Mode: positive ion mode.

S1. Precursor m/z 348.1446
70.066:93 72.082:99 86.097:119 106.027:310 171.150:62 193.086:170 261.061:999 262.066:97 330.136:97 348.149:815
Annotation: Best ion formula, uncertain: C18H22NO6+. Eluted at 410 s.

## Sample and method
Source given for the study: cereal vinegar sediment (food)
Mass spectrometer: Q Exactive HF-X
Preparation in this study: 100 mg sediment extracted with 80% methanol containing 2-chlorophenylalanine, bead grinding, ultrasonication, centrifugation, 0.22 um filtration. Vanquish UHPLC, HSS T3 column, Q Exactive HF-X, positive mode, DDA HCD.
Material: cereal vinegar sediment
Extract: 80% methanol
Method: positive mode, HSS T3, Q Exactive HF-X
Data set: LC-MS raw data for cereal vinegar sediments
Tags: cereal vinegar sediment, LC-MS
